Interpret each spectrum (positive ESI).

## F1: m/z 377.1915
peak_list = [(244.1657, 100), (167.0815, 95, "C8H11N2O2+"), (70.0655, 77, "C4H8N+"), (245.1489, 68, "C11H21N2O4+"), (245.1664, 50), (233.0957, 39), (185.0921, 37, "C8H13N2O3+"), (147.1129, 31, "C6H15N2O2+"), (168.0845, 26), (217.1335, 23, "C13H17N2O+")]
Interpretation: Best ion formula, uncertain: C16H29N2O8+. The call may need more than this one scan. Elutes at 209 s.

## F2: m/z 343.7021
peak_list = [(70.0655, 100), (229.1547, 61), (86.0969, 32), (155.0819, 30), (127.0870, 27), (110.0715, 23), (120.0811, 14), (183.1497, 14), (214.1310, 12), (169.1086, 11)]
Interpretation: Low-mass fragments fit 86.0969 C5H12N+, 70.0655 C4H8N+. Commonly read as 86.0969 (leucine or isoleucine immonium), 70.0655 (proline immonium), though other structures fit. Elutes at 211 s.

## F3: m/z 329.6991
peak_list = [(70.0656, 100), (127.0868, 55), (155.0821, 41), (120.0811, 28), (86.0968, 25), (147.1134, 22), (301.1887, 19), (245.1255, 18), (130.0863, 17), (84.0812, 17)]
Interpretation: Low-mass fragments fit 86.0968 C5H12N+, 84.0812 C5H10N+, 70.0656 C4H8N+. Commonly read as 86.0968 (leucine or isoleucine immonium), 84.0812 (lysine or pipecolate immonium), 70.0656 (proline immonium), though other structures fit. Elutes at 211 s.

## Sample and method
Sample origin: Burkholderia
MS platform: impact
Medium: LB
Time: 24 h
Extract: solid-phase extraction
Title: Burkholderia trimethoprim LB
Tags: Burkholderia, Trimethoprim
